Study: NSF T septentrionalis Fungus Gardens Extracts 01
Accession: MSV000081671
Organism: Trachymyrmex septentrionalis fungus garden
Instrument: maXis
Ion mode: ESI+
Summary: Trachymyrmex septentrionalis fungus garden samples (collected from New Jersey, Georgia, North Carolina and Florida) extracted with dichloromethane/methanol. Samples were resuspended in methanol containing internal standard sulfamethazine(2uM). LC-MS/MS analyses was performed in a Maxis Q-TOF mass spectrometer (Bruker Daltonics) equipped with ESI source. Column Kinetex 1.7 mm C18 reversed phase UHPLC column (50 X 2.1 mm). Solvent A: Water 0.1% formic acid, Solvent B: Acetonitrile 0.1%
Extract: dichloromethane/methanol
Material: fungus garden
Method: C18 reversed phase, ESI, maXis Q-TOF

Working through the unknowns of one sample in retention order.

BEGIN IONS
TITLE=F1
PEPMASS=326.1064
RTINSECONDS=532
242.248 195
241.196 48
201.963 114
200.969 109
199.966 999 C7H6NS3+
166.986 125 C7H5NS2+•
END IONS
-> Ion formula probably C16H24NS3+.

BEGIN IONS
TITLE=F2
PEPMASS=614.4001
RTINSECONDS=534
448.273 384
447.268 844 C33H35O+
343.204 999 C25H27O+
339.240 194
295.210 327
251.093 153 C16H13NO2+•
239.138 178
211.098 484 C14H13NO+•
192.147 166
191.144 376 C13H19O+
END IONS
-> Ion formula probably C43H52NO2+. A better scan would help confirm this.

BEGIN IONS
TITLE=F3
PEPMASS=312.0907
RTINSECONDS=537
312.090 326 C15H22NS3+ precursor
310.310 729
229.198 69
200.968 118
200.001 64
199.965 999 C7H6NS3+
198.954 121
168.024 98
167.993 254 C7H6NS2+
166.982 72
END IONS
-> C15H22NS3+; most likely C15H21NS3 as [M+H]+. No structure assigned. Class: Benzothiazoles. A better scan would help confirm this.
Ranked candidates for C15H21NS3 [M+H]+: 2-(octyldisulfanyl)-1,3-benzothiazole, CCCCCCCCSSc1nc2ccccc2s1: 44%; 2-(2-ethylhexyldisulfanyl)-1,3-benzothiazole, CCCCC(CC)CSSc1nc2ccccc2s1: 3%; not listed: 53%

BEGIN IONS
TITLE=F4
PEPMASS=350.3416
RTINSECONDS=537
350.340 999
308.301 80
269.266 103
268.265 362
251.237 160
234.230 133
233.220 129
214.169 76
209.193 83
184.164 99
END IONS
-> Ion formula probably C23H44NO+. A better scan would help confirm this.

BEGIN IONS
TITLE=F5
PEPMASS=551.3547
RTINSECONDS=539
551.356 999 C29H52NaO8+ precursor
549.344 198
492.328 102
491.335 500 C27H48NaO6+ loss of C2H4O2
439.232 399 C21H36NaO8+
438.223 69 C21H35NaO8+•
437.208 113
379.208 156 C19H32NaO6+
186.087 82
185.082 264
END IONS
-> Ion formula probably C29H52NaO8+.

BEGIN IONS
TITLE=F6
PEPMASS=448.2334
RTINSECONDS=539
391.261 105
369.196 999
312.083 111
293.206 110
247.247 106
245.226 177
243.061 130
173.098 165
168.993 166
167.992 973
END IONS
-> Ion formula probably C25H38NO2S2+. A better scan would help confirm this. Much of the strong signal is not assigned to this ion.

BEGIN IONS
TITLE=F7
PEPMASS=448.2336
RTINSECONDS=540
386.707 93
369.200 319
365.099 119
263.233 135
245.227 177 C18H29+
205.189 90
189.166 155 C11H25S+
169.988 168
168.994 225
167.993 999 C7H6NS2+
END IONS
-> C25H38NO2S2+; most likely C25H37NO2S2 as [M+H]+. No structure assigned. A better scan would help confirm this.
Ranked candidates for C25H37NO2S2 [M+H]+: CCCCCCC(O)CC=CCCCCCCCC(=O)Sc1nc2ccccc2s1 (in silico): 14%; not listed: 86%

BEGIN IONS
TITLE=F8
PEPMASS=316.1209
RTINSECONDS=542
316.121 430 C17H19ClN3O+ precursor
300.090 171 C16H15ClN3O+ loss of CH4
262.058 231
261.060 90
260.058 999 C13H11ClN3O+ loss of C4H8
238.122 94 C16H16NO+ loss of CH3ClN2
233.075 43
228.138 47 C15H18NO+ loss of C2HClN2
197.086 160
163.110 47
END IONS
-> Likely Bumetrizole, Cc1cc(-n2nc3ccc(Cl)cc3n2)c(O)c(C(C)(C)C)c1 (C17H18ClN3O, [M+H]+). Class: Azoles.
Ranked candidates for C17H18ClN3O [M+H]+: Bumetrizole, Cc1cc(-n2nc3ccc(Cl)cc3n2)c(O)c(C(C)(C)C)c1: 83%; not listed: 17%

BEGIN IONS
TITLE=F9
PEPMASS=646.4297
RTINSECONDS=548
646.429 999 C35H61NNaO8+ precursor
587.413 74
586.411 182 C35H56NO6+ loss of H5NaO2
534.305 112 C27H45NNaO8+
474.287 68
338.341 80 C22H44NO+
308.149 84 C16H22NO5+
280.154 123 C15H22NO4+
262.140 102 C13H21NNaO3+
234.151 64
END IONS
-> Ion formula probably C35H61NNaO8+. A better scan would help confirm this.

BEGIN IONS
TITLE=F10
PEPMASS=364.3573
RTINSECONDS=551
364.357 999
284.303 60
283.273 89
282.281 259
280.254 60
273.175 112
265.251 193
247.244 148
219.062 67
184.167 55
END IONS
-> Ion formula probably C24H46NO+. A better scan would help confirm this.

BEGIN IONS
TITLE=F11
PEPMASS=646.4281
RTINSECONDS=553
646.429 999 C35H61NNaO8+ precursor
644.409 50
587.414 158 C33H58NNaO6+•
586.408 335 C33H57NNaO6+ loss of C2H4O2
534.301 95 C27H45NNaO8+
526.386 41 C31H53NNaO4+
474.282 118 C25H41NNaO6+
281.157 54
280.154 182 C15H22NO4+
262.147 151
END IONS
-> C35H61NNaO8+; most likely C35H61NO8 as [M+Na]+. No structure assigned. A better scan would help confirm this.

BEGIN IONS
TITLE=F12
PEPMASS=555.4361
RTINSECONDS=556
391.281 71 C19H39N2O6+
386.232 54
303.156 48 C13H23N2O6+
255.141 69
254.139 518 C13H20NO4+
238.133 67
237.132 146
236.128 999 C13H18NO3+
208.132 161
190.119 126
END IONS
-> C31H59N2O6+; most likely C31H55NO6 as [M+NH4]+. No structure assigned. This ion alone may not settle the call.

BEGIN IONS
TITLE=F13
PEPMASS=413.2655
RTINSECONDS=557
413.265 899 C24H38NaO4+ precursor
398.341 130
395.367 126
357.221 149
333.194 149
315.091 130
301.140 990 C16H22NaO4+
193.154 126
189.016 999 C8H6NaO4+
188.147 126
END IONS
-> Tentatively Diisooctyl phthalate, CC(C)CCCCCOC(=O)c1ccccc1C(=O)OCCCCCC(C)C or a related isomer (C24H38O4, [M+Na]+). Class: Benzene and substituted derivatives.
Ranked candidates for C24H38O4 [M+Na]+: Dioctyl Phthalate, CCCCCCCCOC(=O)c1ccccc1C(=O)OCCCCCCCC: 25%; Diisooctyl phthalate, CC(C)CCCCCOC(=O)c1ccccc1C(=O)OCCCCCC(C)C: 10%; not listed: 65%

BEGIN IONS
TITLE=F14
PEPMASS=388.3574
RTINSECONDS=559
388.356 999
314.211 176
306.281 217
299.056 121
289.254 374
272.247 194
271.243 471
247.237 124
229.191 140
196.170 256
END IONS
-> Ion formula probably C26H46NO+. A better scan would help confirm this.

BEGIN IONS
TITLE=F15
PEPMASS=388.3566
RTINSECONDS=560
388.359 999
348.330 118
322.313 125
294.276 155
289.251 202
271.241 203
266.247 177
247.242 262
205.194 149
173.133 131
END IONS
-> Ion formula probably C26H46NO+.
